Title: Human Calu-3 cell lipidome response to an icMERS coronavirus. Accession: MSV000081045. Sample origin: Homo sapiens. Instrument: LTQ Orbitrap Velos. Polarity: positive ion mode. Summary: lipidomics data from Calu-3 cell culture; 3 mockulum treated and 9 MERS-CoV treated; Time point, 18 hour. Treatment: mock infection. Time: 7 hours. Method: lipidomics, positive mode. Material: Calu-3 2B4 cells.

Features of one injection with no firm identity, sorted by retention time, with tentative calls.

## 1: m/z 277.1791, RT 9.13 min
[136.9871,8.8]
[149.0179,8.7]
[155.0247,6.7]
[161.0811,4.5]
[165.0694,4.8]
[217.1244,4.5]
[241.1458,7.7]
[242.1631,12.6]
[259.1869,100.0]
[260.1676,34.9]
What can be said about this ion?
Ion formula probably C17H25O3+. This scan alone may not settle the call. Some main peaks are unassigned, so the spectrum may be mixed.

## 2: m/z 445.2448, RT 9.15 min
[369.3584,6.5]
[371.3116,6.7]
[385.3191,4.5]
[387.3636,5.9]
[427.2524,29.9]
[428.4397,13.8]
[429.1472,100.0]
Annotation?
Likely siloxane background ion. This scan alone may not settle the call.

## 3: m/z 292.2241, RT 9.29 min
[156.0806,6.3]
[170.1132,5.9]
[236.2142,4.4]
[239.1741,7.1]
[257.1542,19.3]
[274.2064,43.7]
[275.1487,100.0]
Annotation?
Ion formula probably C16H31NNaO2+. This ion alone may not settle the call. Some main peaks are unassigned, so the spectrum may be mixed.

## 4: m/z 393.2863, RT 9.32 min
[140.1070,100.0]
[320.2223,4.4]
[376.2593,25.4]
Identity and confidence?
By mass alone: 140.1070 C8H14NO+. Formula candidates: C21H37N4O3+ 0.69; C24H38N2NaO+ 0.16. The first would be C21H36N4O3 as [M+H]+.

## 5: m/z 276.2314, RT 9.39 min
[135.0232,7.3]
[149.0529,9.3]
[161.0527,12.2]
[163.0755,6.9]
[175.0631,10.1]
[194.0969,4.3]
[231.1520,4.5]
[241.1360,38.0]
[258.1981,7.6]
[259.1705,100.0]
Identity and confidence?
The ion is C18H30NO+. This scan alone may not settle the call. Some main peaks are unassigned, so the spectrum may be mixed.

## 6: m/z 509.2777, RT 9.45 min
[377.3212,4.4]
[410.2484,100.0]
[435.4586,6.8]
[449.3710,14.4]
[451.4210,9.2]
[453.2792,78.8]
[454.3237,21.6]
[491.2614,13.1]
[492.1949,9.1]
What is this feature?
The ion is C29H43NaO4P+. This ion alone may not settle the call.

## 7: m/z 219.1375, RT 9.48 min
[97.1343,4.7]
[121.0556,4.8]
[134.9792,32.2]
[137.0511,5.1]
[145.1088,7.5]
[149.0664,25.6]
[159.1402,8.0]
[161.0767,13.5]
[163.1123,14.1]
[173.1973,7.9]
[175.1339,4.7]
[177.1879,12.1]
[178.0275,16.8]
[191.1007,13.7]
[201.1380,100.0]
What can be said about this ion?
Ion formula probably C14H19O2+. This scan alone may not settle the call. Some main peaks are unassigned, so the spectrum may be mixed.

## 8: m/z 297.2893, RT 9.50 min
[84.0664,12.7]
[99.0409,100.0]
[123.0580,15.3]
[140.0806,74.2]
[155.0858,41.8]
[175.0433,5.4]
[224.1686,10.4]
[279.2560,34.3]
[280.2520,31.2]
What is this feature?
The ion is C18H37N2O+. This scan alone may not settle the call. Some main peaks are unassigned, so the spectrum may be mixed.

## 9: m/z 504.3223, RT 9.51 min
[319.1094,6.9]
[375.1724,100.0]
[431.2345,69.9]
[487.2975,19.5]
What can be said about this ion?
Precursor loses NH3 to 487.2975. Ion formula probably C29H47NO4P+.
Structure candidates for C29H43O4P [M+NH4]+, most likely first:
- CC(C)(C)c1cc2c(c(C(C)(C)C)c1)OP(=O)(O)Oc1c(cc(C(C)(C)C)cc1C(C)(C)C)C2 (0.47)
- not listed (0.53)

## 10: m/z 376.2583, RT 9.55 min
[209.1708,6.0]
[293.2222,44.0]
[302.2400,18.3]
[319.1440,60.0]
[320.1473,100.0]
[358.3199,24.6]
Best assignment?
Ion formula probably C21H34N3O3+. This ion alone may not settle the call.

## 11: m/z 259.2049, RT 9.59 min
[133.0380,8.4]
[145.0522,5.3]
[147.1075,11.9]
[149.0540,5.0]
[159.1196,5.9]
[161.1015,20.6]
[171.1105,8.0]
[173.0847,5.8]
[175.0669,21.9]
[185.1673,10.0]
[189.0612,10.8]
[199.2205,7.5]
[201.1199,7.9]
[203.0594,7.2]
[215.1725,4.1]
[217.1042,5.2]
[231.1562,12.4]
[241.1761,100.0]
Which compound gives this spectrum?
The ion is C18H27O+. This scan alone may not settle the call. Some main peaks are unassigned, so the spectrum may be mixed.

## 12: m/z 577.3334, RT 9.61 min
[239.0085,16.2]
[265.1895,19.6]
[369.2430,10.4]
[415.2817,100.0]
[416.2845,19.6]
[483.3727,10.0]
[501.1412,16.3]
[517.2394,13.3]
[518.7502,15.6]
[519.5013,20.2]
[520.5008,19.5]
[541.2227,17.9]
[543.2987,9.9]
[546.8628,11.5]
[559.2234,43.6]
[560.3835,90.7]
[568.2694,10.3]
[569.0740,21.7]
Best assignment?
Precursor loses C6H10O5 to 415.2817. Ion formula probably C30H50NaO9+. This scan alone may not settle the call.

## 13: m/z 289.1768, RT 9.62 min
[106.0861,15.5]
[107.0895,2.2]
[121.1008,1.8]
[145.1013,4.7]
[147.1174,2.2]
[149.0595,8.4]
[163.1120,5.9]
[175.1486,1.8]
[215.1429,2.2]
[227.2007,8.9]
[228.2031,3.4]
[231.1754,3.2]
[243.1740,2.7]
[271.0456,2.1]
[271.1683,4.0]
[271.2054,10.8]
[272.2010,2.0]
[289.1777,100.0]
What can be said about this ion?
Precursor loses H2O to 271.1683. By mass alone: 163.1120 C11H15O+, 147.1174 C11H15+, 121.1008 C9H13+, 106.0861 C4H12NO2+.

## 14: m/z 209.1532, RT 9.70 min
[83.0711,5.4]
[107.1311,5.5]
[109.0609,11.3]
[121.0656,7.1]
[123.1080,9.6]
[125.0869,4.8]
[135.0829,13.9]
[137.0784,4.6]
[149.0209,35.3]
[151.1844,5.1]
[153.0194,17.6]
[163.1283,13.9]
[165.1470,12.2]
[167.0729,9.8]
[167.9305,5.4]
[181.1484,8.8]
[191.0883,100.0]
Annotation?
The ion is C13H21O2+. This scan alone may not settle the call. Some main peaks are unassigned, so the spectrum may be mixed.

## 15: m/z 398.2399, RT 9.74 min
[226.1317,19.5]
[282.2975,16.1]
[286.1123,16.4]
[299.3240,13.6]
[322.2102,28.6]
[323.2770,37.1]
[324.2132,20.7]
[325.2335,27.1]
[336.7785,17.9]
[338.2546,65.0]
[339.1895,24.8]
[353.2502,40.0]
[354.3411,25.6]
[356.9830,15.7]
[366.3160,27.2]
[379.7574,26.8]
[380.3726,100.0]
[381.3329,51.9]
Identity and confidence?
Ion formula probably C21H33N3NaO3+. This ion alone may not settle the call.

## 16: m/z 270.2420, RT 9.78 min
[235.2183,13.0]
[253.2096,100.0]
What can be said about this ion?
The ion is C16H32NO2+. This scan alone may not settle the call. Some main peaks are unassigned, so the spectrum may be mixed.

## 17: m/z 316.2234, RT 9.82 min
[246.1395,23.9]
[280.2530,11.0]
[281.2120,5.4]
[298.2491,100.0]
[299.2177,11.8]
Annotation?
The ion is C18H31NNaO2+. This ion alone may not settle the call.

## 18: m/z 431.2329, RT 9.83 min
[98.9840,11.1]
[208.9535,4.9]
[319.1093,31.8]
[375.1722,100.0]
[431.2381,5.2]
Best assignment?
Precursor loses C4H8 to 375.1722. Formula candidates: C25H36O4P+ 0.35.

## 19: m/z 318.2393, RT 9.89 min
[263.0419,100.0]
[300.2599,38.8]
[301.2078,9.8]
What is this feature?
The ion is C18H33NNaO2+. This ion alone may not settle the call. Some main peaks are unassigned, so the spectrum may be mixed.

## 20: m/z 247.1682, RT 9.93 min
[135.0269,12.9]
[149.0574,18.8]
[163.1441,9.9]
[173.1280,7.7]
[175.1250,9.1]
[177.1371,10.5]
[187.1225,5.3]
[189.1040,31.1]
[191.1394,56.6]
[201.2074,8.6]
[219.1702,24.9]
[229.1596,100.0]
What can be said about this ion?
Precursor loses H2O to 229.1596. Ion formula probably C16H23O2+. Some main peaks are unassigned, so the spectrum may be mixed.

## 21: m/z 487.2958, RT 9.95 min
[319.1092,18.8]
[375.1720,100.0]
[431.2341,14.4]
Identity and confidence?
Precursor loses C4H8 to 431.2341. Tentatively CC(C)(C)c1cc2c(c(C(C)(C)C)c1)OP(=O)(O)Oc1c(cc(C(C)(C)C)cc1C(C)(C)C)C2 (C29H43O4P, [M+H]+). Likely class: Organic phosphoric acids and derivatives.
Structure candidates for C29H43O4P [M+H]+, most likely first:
- CC(C)(C)c1cc2c(c(C(C)(C)C)c1)OP(=O)(O)Oc1c(cc(C(C)(C)C)cc1C(C)(C)C)C2 (0.53)
- CC(C)(C)c1ccc2c(C(C)(C)C)c1Cc1c(C(C)(C)C)ccc(c1C(C)(C)C)OP(=O)(O)O2 (0.04)
- COP1(=O)Oc2c(cc(C(C)(C)C)cc2C(C)(C)C)-c2cc(C(C)(C)C)cc(C(C)(C)C)c2O1 (0.04)
- CC(C)(C)c1cc2c(c(C(C)(C)C)c1)Cc1c(cc(C(C)(C)C)cc1C(C)(C)C)OP(=O)(O)O2 (0.04)
- not listed (0.35)

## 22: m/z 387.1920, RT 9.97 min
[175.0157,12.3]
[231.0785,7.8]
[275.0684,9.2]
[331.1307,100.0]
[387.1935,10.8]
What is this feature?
Precursor loses C4H8 to 331.1307. Formula candidates: C19H32O6P+ 0.58; C24H28NaO3+ 0.09.

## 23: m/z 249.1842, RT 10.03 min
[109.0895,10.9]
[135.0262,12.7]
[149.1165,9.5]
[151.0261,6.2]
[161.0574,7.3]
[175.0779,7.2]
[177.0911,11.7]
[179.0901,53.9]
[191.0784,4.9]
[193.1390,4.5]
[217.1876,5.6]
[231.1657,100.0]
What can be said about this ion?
The ion is C16H25O2+. This scan alone may not settle the call. Some main peaks are unassigned, so the spectrum may be mixed.

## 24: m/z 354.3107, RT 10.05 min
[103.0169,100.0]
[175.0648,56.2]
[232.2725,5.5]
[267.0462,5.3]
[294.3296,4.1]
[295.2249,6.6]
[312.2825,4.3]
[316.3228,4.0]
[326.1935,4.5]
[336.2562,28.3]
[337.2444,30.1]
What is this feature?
Likely siloxane background ion. This scan alone may not settle the call.

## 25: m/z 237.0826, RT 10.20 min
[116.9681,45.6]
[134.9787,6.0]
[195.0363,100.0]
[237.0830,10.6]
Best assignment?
Probably not a sample metabolite as such: calcium adduct ion, CaC8H21O3S+.
